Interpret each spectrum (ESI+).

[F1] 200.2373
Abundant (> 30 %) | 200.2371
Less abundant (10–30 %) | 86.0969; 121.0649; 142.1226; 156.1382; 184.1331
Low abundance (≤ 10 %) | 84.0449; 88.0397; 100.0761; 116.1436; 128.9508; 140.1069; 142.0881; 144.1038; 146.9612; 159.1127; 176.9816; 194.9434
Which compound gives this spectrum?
Reads as inorganic or metal-containing ion. A better scan would help confirm this. (p = 0.78). RT 0.8 min.

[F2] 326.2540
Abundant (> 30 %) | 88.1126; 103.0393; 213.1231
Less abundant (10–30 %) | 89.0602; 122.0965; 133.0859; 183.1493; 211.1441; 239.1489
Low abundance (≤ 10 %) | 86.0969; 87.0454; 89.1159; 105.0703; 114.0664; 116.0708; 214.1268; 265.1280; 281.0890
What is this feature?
By mass alone: 122.0965 C8H12N+, 116.0708 C5H10NO2+, 114.0664 C4H8N3O+, 105.0703 C8H9+, 103.0393 C4H7O3+, 89.0602 C4H9O2+, 88.1126 C5H14N+, 86.0969 C5H12N+. Often a marker: 89.0602 (polyethylene glycol unit); isomers are possible. No confident formula. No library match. RT 0.8 min.

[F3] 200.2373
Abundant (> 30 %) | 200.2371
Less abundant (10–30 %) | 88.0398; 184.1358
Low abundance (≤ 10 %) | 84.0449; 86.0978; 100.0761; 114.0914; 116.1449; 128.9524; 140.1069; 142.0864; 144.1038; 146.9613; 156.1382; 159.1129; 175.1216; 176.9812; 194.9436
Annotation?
Reads as inorganic or metal-containing ion. A better scan would help confirm this. (p = 0.78). RT 0.9 min.

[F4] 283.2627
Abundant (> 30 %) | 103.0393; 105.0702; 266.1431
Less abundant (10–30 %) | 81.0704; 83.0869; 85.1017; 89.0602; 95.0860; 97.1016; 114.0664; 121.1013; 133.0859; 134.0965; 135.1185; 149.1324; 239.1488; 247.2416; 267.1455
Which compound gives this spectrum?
Composition C18H35O2+; not identified further. A better scan would help confirm this. Much of the strong signal is not assigned to this ion. RT 0.8 min.

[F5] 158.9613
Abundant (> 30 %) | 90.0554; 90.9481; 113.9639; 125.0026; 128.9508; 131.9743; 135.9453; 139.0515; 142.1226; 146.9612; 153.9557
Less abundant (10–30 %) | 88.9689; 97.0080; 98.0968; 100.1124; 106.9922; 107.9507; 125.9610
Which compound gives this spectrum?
Reads as inorganic or metal-containing ion. (p = 0.80). RT 0.8 min.

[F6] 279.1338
Abundant (> 30 %) | 116.0708 [C5H10NO2+]; 120.0809 [C8H10N+]; 132.0656 [C5H10NO3+]; 136.0757 [C8H10NO+]
Less abundant (10–30 %) | 81.0705 [C6H9+]; 86.0605 [C4H8NO+]; 95.0859 [C7H11+]; 279.1334 [C14H19N2O4+ (precursor)]
Low abundance (≤ 10 %) | 91.0546 [C7H7+]; 105.0702 [C8H9+]; 109.1014 [C8H13+]; 121.0843; 123.1170 [C9H15+]; 133.0693; 137.0792; 149.0232 [C8H5O3+]; 200.0706 [C12H10NO2+ loss of C2H9NO2]; 215.1384
Best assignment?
[M+H]+ of C14H18N2O4; a weak lead is tyrosyl-proline, NC(Cc1ccc(O)cc1)C(=O)N1CCCC1C(=O)O or something close to it. Likely class: Carboxylic acids and derivatives. (p = 0.69). RT 0.8 min.
Candidates for C14H18N2O4 [M+H]+, with the chance of each: tyrosyl-proline, NC(Cc1ccc(O)cc1)C(=O)N1CCCC1C(=O)O 0.31; NC(Cc1ccccc1)C(=O)N1CC(O)CC1C(=O)O 0.12; something else 0.57

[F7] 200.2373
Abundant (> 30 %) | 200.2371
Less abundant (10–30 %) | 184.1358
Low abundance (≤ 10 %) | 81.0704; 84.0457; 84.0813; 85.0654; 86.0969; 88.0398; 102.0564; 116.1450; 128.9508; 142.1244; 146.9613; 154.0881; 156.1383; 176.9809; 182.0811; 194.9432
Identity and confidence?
Reads as inorganic or metal-containing ion. A better scan would help confirm this. (p = 0.78). RT 1.0 min.

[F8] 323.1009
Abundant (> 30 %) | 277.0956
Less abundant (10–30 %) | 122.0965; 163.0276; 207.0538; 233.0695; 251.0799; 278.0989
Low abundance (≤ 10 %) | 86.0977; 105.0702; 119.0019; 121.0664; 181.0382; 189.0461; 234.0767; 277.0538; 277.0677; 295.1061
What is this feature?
Reads as metal adduct ion. (p = 0.51). RT 0.8 min.

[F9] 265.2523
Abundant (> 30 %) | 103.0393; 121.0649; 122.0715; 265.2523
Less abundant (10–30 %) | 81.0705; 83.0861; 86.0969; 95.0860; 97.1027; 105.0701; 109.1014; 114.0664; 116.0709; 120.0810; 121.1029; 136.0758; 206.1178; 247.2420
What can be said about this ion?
Precursor loses H2O to 247.2420. By mass alone: 109.1014 C8H13+, 95.0860 C7H11+, 83.0861 C6H11+, 81.0705 C6H9+. No confident formula. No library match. RT 0.8 min.

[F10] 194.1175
Abundant (> 30 %) | 135.0440 [C8H7O2+ loss of C3H9N]; 194.1174 [C11H16NO2+ (precursor)]
Less abundant (10–30 %) | 89.0602; 98.0604 [C5H8NO+ loss of C6H8O]; 124.0394 [C6H6NO2+ loss of C5H10]
Low abundance (≤ 10 %) | 80.0500 [C5H6N+]; 84.0813 [C5H10N+]; 86.0969 [C5H12N+]; 95.0608; 112.0871; 120.0809 [C8H10N+ loss of C3H6O2]; 122.0602 [C7H8NO+ loss of C4H8O]; 123.0553; 125.0711; 133.0859; 147.0915; 176.1067 [C11H14NO+ loss of H2O]; 178.1248
Which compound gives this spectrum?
Likely formula C11H15NO2 ([M+H]+, ion C11H16NO2+). (p = 0.82). RT 0.8 min.

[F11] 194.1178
Abundant (> 30 %) | 194.1175 [C11H16NO2+ (precursor)]
Less abundant (10–30 %) | 89.0602; 98.0604 [C5H8NO+ loss of C6H8O]; 124.0394 [C6H6NO2+ loss of C5H10]; 135.0441 [C8H7O2+ loss of C3H9N]
Low abundance (≤ 10 %) | 80.0500 [C5H6N+]; 84.0813 [C5H10N+]; 86.0969 [C5H12N+]; 95.0608; 112.0872; 120.0810 [C8H10N+ loss of C3H6O2]; 122.0603 [C7H8NO+ loss of C4H8O]; 123.0554; 125.0726; 133.0859; 147.0916; 172.9529; 176.1068 [C11H14NO+ loss of H2O]
Best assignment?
Likely formula C11H15NO2 ([M+H]+, ion C11H16NO2+). (p = 0.83). RT 0.8 min.

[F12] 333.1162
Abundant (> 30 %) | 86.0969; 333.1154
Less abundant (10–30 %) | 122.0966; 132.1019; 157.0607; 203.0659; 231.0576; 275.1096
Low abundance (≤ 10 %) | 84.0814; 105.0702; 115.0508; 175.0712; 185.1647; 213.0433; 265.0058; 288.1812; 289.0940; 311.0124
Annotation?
By mass alone: 157.0607 C6H9N2O3+, 132.1019 C6H14NO2+, 122.0966 C8H12N+, 115.0508 C4H7N2O2+, 105.0702 C8H9+, 86.0969 C5H12N+, 84.0814 C5H10N+. Often a marker: 86.0969 (leucine or isoleucine immonium); isomers are possible. No confident formula. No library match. RT 0.8 min.

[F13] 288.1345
Abundant (> 30 %) | 109.0763 [C6H9N2+]; 187.0576; 288.1345 [C15H18N3O3+ (precursor)]
Less abundant (10–30 %) | 86.0970 [C5H12N+]; 126.1027 [C6H12N3+]; 153.0657 [C7H9N2O2+]; 170.0923 [C7H12N3O2+]; 244.1483; 265.0050
Low abundance (≤ 10 %) | 84.0813 [C5H10N+]; 96.0696; 124.0870 [C6H10N3+]; 129.1039; 130.0879; 131.0815 [C5H11N2O2+]; 132.1020; 159.0765 [C6H11N2O3+]; 242.1295 [C14H16N3O+ loss of CH2O2]
Best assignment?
Best ion formula, uncertain: C15H18N3O3+. (p = 0.85). RT 0.8 min.

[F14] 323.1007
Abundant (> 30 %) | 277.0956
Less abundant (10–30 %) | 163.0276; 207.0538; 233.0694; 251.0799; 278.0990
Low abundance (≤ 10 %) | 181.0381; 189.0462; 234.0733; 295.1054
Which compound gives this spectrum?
Reads as metal adduct ion. (p = 0.51). RT 0.9 min.

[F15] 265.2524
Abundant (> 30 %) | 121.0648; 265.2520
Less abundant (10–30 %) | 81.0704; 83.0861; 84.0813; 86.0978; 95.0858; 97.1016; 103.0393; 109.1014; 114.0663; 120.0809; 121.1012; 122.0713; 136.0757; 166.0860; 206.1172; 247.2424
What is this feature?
Precursor loses H2O to 247.2424. By mass alone: 109.1014 C8H13+, 97.1016 C7H13+, 95.0858 C7H11+, 83.0861 C6H11+, 81.0704 C6H9+. No confident formula. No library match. RT 0.9 min.

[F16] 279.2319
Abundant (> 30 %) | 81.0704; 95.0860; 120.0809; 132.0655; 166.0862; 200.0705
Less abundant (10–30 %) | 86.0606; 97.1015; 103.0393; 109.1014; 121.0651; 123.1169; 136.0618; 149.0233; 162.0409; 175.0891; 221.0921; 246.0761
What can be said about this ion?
By mass alone: 123.1169 C9H15+, 121.0651 C8H9O+, 109.1014 C8H13+, 97.1015 C7H13+, 95.0860 C7H11+, 81.0704 C6H9+. No confident formula. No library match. RT 1.0 min.

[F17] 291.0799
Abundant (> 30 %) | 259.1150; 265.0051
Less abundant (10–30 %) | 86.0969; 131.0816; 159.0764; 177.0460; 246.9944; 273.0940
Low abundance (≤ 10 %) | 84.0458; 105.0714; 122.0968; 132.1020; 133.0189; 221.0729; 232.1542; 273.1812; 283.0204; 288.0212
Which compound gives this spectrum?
By mass alone: 159.0764 C6H11N2O3+, 131.0816 C5H11N2O2+, 122.0968 C8H12N+, 86.0969 C5H12N+. No confident formula. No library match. RT 0.9 min.

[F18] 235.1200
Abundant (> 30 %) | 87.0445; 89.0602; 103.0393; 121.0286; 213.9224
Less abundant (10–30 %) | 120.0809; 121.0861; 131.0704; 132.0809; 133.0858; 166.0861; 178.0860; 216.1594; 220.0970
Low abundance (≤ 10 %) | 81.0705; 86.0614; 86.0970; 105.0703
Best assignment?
By mass alone: 132.0809 C9H10N+, 120.0809 C8H10N+, 105.0703 C8H9+, 89.0602 C4H9O2+, 87.0445 C4H7O2+, 86.0970 C5H12N+, 81.0705 C6H9+. Often a marker: 120.0809 (phenylalanine immonium), 89.0602 (polyethylene glycol unit); isomers are possible. No confident formula. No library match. RT 0.9 min.

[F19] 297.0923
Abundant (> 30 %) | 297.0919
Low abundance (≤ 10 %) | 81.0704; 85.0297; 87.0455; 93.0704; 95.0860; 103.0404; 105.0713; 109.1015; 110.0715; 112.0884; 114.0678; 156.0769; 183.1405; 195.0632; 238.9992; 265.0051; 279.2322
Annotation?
By mass alone: 109.1015 C8H13+, 95.0860 C7H11+, 93.0704 C7H9+, 81.0704 C6H9+. No confident formula. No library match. RT 0.8 min.

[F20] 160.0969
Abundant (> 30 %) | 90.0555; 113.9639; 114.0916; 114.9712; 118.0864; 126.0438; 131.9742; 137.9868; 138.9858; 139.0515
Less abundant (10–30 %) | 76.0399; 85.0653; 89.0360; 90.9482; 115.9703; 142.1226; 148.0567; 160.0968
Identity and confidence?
Best ion formula, uncertain: C7H14NO3+. Much of the strong signal is not assigned to this ion. RT 1.0 min.

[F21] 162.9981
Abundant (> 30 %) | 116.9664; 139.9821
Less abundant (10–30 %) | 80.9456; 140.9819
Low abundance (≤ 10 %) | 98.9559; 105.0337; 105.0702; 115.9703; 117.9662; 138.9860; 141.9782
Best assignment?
Reads as inorganic or metal-containing ion. (p = 0.80). RT 0.8 min.

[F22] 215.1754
Abundant (> 30 %) | 86.0969 [C5H12N+]; 126.0914 [C7H12NO+ loss of C4H11NO]; 198.0759; 198.1487 [C11H20NO2+ loss of NH3]; 215.1752 [C11H23N2O2+ (precursor)]
Less abundant (10–30 %) | 81.0704 [C6H9+]; 84.0821; 100.0760 [C5H10NO+]; 116.0709 [C5H10NO2+ loss of C6H13N]; 124.0757; 125.0597; 142.0862 [C7H12NO2+ loss of C4H11N]; 143.0702; 157.0261; 158.1174 [C8H16NO2+ loss of C3H7N]; 170.1562; 172.1095; 180.1382 [C11H18NO+ loss of H2O + NH3]
Best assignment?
Likely formula C11H22N2O2 ([M+H]+, ion C11H23N2O2+). (p = 0.81). RT 0.8 min.

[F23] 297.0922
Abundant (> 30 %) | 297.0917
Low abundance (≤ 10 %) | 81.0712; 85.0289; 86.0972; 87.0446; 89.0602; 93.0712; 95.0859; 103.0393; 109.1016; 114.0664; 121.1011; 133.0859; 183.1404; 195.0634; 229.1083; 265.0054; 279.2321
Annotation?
By mass alone: 114.0664 C4H8N3O+, 109.1016 C8H13+, 103.0393 C4H7O3+, 95.0859 C7H11+, 89.0602 C4H9O2+, 87.0446 C4H7O2+, 86.0972 C5H12N+, 85.0289 C4H5O2+. Often a marker: 89.0602 (polyethylene glycol unit), 86.0972 (leucine or isoleucine immonium); isomers are possible. No confident formula. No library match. RT 0.9 min.

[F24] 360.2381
Abundant (> 30 %) | 105.0701 [C8H9+]; 122.0965
Less abundant (10–30 %) | 123.0999
Low abundance (≤ 10 %) | 86.0968; 89.0601 [C4H9O2+]; 106.0734; 133.0858; 239.1485 [C10H23O6+]
Which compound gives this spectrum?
Best ion formula, uncertain: C18H34NO6+. (p = 0.78). RT 0.9 min.

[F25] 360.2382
Abundant (> 30 %) | 105.0702 [C8H9+]; 122.0965
Less abundant (10–30 %) | 123.0999
Low abundance (≤ 10 %) | 89.0601; 106.0734; 133.0860; 239.1485 [C10H23O6+]
Which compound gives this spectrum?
Best ion formula, uncertain: C18H34NO6+. (p = 0.78). RT 0.8 min.

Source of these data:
Organism or sample type: Homo sapiens
Acquired on: Q Exactive
Preparation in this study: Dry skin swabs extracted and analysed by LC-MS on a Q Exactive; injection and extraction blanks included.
Time: 18 days since placement
Clinical group: post rupture
Material: skin swab, left hip (dry swab)
Project: Swabs from Forensics Body Decomposition Project
Keywords: Corpse, Swab, Decomposition
